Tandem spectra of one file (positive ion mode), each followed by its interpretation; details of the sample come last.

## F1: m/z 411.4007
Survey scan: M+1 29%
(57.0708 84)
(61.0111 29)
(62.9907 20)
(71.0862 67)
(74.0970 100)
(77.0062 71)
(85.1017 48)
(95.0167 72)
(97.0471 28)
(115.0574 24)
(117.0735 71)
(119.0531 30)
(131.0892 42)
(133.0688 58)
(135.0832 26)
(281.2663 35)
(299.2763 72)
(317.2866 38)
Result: Small ions: 85.1017 C6H13+, 74.0970 C4H12N+, 71.0862 C5H11+. Observed at 1014 s. CE 30.

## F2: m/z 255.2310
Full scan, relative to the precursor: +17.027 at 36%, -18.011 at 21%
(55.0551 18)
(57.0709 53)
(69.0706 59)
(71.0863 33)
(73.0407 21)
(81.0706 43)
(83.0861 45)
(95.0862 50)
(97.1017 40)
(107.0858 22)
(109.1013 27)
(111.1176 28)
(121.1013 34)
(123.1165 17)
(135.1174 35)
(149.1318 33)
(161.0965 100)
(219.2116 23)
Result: Neutral losses: 2 H2O to 219.2116. Ion formula C16H31O2+; adduct and structure open. Observed at 1014 s. CE 30.

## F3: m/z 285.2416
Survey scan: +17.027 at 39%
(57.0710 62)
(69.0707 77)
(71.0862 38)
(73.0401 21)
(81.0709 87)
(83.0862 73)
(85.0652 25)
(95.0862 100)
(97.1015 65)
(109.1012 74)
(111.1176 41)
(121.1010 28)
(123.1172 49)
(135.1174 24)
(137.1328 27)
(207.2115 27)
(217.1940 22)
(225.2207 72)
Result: Neutral losses: C2H4O2 to 225.2207. Ion C17H33O3+, likely [M+H]+ of C17H32O3; structure open. Observed at 1014 s. CE 30.
Ranked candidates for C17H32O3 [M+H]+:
  methyl 12-oxohexadecanoate, CCCCC(=O)CCCCCCCCCCC(=O)OC: 0.10
  methyl 11-oxohexadecanoate, CCCCCC(=O)CCCCCCCCCC(=O)OC: 0.03
  not listed: 0.87

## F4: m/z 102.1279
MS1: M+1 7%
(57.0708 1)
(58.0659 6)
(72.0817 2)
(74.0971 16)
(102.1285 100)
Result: Neutral losses: C2H4 to 74.0971. [M+H]+ of C6H15N, probably Triethylamine, CCN(CC)CC. Likely class: Organonitrogen compounds. Observed at 1015 s. CE 30.
Ranked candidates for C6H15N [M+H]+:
  Triethylamine, CCN(CC)CC: 0.78
  not listed: 0.22

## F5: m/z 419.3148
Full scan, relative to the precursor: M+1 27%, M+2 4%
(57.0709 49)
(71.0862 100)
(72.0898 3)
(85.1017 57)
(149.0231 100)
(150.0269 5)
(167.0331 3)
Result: Small ions: 85.1017 C6H13+, 71.0862 C5H11+. Observed at 1016 s. CE 30.

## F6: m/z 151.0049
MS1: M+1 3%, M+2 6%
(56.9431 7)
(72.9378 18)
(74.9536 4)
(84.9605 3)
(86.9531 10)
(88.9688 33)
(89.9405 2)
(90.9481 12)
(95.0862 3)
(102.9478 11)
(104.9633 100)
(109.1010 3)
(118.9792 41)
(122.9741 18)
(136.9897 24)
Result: Likely inorganic or metal-containing ion. Observed at 1016 s. CE 30.

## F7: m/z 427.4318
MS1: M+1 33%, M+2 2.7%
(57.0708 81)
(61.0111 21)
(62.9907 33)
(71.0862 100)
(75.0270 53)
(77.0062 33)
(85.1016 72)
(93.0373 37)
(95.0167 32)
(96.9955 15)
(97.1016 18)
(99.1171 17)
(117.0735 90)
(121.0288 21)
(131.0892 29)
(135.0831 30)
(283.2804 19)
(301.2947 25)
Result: Small ions: 99.1171 C7H15+, 97.1016 C7H13+, 85.1016 C6H13+, 71.0862 C5H11+. Observed at 1016 s. CE 30.

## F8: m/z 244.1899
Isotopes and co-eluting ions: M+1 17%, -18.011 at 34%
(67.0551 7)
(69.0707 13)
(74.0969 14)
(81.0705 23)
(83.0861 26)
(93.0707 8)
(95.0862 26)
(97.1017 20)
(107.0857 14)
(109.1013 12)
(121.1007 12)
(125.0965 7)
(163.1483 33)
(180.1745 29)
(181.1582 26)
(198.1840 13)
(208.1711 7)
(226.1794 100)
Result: Neutral losses: CH2O2 + H2O to 180.1745. Peaks explained: 180.1745 C12H22N+, 163.1483 C12H19+, 83.0861 C6H11+. Ion C13H26NO3+, likely [M+H]+ of C13H25NO3; structure open. Likely class: Fatty Acyls. Observed at 1016 s. CE 30.
Ranked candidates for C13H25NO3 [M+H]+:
  13-amino-13-oxotridecanoic acid, NC(=O)CCCCCCCCCCCC(=O)O (in silico): 0.21
  not listed: 0.79

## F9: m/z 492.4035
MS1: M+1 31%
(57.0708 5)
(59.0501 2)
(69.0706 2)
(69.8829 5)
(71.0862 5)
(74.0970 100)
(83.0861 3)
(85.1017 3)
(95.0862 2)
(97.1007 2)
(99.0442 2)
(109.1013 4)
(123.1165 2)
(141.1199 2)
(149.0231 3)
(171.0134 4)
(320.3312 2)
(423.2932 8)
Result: Best ion formula, uncertain: C30H54NO4+. Observed at 1017 s. CE 30.

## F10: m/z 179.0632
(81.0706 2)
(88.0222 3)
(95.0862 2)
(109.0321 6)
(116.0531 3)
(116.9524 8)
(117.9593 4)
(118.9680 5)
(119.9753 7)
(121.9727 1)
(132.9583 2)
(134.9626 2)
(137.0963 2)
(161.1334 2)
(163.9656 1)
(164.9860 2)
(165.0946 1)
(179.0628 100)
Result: Best ion formula, uncertain: C9H11N2S+. The call may need more than this one scan. Observed at 1018 s. CE 30.

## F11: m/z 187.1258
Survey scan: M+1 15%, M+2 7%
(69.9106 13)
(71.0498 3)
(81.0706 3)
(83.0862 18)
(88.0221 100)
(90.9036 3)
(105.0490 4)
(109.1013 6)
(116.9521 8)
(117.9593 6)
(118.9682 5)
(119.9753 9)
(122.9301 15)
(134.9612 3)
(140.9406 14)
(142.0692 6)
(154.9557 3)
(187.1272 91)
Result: Tentatively 3-cyclohexyl-1,1-dimethylthiourea, CN(C)C(=S)NC1CCCCC1 (C9H18N2S, [M+H]+). Observed at 1018 s. CE 30.
Ranked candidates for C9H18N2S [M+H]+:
  3-cyclohexyl-1,1-dimethylthiourea, CN(C)C(=S)NC1CCCCC1: 0.62
  not listed: 0.38

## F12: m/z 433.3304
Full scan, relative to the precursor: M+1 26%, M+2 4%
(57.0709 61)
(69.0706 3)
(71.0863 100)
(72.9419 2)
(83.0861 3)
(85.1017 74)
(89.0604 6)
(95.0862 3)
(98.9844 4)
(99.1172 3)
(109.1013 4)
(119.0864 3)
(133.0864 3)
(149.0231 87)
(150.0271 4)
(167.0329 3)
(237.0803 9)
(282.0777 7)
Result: Fragments: 149.0231 C8H5O3+, 85.1017 C6H13+, 71.0863 C5H11+, 57.0709 C4H9+. Ion C27H45O4+, likely [M+H]+ of C27H44O4; structure open. Likely class: Benzene and substituted derivatives. Observed at 1018 s. CE 30.
Ranked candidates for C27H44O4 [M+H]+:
  CC(C)CCCCCCCOC(=O)c1ccccc1C(=O)OCCCCCCC(C)C: 0.14
  2-O-decyl 1-O-nonyl benzene-1,2-dicarboxylate, CCCCCCCCCCOC(=O)c1ccccc1C(=O)OCCCCCCCCC: 0.09
  not listed: 0.77

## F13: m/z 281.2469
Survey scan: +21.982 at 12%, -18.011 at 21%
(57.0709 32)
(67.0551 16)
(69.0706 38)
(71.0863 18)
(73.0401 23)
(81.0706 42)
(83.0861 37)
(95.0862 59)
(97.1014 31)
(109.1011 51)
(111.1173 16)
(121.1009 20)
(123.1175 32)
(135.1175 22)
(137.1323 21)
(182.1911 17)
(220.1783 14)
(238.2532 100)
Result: Ion formula C18H33O2+; adduct and structure open. Another ion of the same compound would help confirm this. Observed at 1019 s. CE 30.

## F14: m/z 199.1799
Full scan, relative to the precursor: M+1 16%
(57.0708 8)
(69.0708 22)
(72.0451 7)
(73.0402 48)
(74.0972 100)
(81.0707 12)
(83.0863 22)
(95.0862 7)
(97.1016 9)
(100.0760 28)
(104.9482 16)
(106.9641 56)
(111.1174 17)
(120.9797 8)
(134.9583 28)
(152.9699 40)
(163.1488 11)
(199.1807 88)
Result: Fragment formulas: 74.0972 C4H12N+, 73.0402 C2H5N2O+. Ion C11H23N2O+, likely [M+H]+ of C11H22N2O; structure open. Observed at 1019 s. CE 30.
Ranked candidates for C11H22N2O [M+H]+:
  3-cyclohexyl-1,1-diethylurea, CCN(CC)C(=O)NC1CCCCC1: 0.10
  not listed: 0.90

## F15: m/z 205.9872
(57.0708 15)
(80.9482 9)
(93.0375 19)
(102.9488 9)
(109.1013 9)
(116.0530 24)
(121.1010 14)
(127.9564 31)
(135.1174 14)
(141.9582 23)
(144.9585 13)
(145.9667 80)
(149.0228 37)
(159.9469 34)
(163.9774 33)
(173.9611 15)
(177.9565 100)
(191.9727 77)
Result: Likely inorganic or metal-containing ion. Observed at 1019 s. CE 30.

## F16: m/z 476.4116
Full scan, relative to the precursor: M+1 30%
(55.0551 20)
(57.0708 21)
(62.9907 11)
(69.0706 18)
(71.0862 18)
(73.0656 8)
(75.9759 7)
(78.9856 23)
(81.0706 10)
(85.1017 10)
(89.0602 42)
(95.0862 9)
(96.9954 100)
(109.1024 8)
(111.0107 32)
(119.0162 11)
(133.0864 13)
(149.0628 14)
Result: Small ions: 133.0864 C6H13O3+, 95.0862 C7H11+, 89.0602 C4H9O2+, 85.1017 C6H13+, 81.0706 C6H9+, 73.0656 C4H9O+, 71.0862 C5H11+, 69.0706 C5H9+. Observed at 1020 s. CE 30.

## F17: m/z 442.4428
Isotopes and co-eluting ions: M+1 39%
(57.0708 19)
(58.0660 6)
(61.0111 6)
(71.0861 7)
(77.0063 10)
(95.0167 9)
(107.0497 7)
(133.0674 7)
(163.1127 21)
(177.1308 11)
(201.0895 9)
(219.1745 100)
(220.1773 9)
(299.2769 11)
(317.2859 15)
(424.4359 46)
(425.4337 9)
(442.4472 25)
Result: Neutral losses: H2O to 424.4359. Small ions: 163.1127 C11H15O+, 107.0497 C7H7O+, 71.0861 C5H11+. Observed at 1020 s. CE 30.

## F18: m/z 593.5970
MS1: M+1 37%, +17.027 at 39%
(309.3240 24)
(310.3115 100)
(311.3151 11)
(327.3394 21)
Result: [M+H]+ of C38H76N2O2; probably CCCCCCCCCCCCCCCCCC(=O)NCCNC(=O)CCCCCCCCCCCCCCCCC or a near isomer. Likely class: Fatty Acyls. Observed at 1021 s. CE 30.
Ranked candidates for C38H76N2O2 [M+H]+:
  CCCCCCCCCCCCCCCCCC(=O)NCCNC(=O)CCCCCCCCCCCCCCCCC: 0.75
  not listed: 0.25

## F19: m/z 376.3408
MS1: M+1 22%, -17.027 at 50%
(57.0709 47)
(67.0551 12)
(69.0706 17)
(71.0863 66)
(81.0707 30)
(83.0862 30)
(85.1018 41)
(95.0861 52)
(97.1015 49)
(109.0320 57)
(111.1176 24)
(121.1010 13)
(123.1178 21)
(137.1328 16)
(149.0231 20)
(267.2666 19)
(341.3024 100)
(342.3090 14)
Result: Fragment formulas: 97.1015 C7H13+, 95.0861 C7H11+, 85.1018 C6H13+, 83.0862 C6H11+, 71.0863 C5H11+, 57.0709 C4H9+. Ion formula C21H46NO4+; adduct and structure open. Likely class: Glycerolipids. Observed at 1021 s. CE 30.

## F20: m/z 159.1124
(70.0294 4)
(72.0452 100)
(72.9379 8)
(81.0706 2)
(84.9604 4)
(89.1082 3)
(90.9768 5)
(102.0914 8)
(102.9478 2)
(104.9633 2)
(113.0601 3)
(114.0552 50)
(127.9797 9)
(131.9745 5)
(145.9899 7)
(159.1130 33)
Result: Neutral losses: C2H7N to 114.0552. Tentatively N,N-dimethylmorpholine-4-carboxamide, CN(C)C(=O)N1CCOCC1 (C7H14N2O2, [M+H]+). Observed at 1021 s. CE 30.
Ranked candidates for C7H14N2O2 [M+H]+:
  N,N-dimethylmorpholine-4-carboxamide, CN(C)C(=O)N1CCOCC1: 0.55
  not listed: 0.45

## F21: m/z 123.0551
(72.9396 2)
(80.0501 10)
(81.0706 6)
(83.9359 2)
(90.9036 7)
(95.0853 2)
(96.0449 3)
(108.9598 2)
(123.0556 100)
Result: Neutral losses: HCN to 96.0449, HNCO to 80.0501. Ion formula C6H7N2O+; adduct and structure open. This scan alone may not settle the call. Observed at 1022 s. CE 30.

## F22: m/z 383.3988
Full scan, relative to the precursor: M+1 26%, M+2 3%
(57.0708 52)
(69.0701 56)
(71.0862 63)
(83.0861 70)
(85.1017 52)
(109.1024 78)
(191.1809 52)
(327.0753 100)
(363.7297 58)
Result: Best ion formula, uncertain: C24H51N2O+. This scan alone may not settle the call. Observed at 1022 s. CE 30.

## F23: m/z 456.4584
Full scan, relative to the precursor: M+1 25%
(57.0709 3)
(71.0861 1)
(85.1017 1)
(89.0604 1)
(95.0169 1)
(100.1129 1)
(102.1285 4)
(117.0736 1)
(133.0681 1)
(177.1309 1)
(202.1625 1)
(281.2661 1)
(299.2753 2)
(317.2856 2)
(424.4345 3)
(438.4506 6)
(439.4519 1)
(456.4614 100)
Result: Neutral losses: H2O to 438.4506, CH4O to 424.4345. Small ions: 102.1285 C6H16N+, 100.1129 C6H14N+, 89.0604 C4H9O2+, 85.1017 C6H13+, 71.0861 C5H11+. Observed at 1022 s. CE 30.

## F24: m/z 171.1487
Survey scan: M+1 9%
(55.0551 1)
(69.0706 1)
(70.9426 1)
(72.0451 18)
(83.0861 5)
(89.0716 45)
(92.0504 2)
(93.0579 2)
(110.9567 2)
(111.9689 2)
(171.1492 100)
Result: Fragments: 89.0716 C3H9N2O+, 72.0451 C3H6NO+. Tentatively 3-Cyclohexyl-1,1-dimethylurea, CN(C)C(=O)NC1CCCCC1 (C9H18N2O, [M+H]+). Observed at 1023 s. CE 30.
Ranked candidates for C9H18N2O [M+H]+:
  3-Cyclohexyl-1,1-dimethylurea, CN(C)C(=O)NC1CCCCC1: 0.65
  not listed: 0.35

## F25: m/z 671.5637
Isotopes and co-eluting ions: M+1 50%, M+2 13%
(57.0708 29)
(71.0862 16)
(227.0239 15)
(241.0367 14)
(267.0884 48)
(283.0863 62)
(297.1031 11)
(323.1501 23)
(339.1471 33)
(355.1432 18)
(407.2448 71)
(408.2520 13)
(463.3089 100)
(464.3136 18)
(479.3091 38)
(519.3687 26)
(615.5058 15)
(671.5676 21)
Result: Neutral losses: C4H8 to 615.5058. Small ions: 71.0862 C5H11+. Observed at 1023 s. CE 30.

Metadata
Sample origin: Homo sapiens
Mass spectrometer: Agilent 6545 QTOF
Extract: 80% methanol
Material: breast cancer cells
Genotype: control (empty vector)
Strain: MDA-MB-231
Run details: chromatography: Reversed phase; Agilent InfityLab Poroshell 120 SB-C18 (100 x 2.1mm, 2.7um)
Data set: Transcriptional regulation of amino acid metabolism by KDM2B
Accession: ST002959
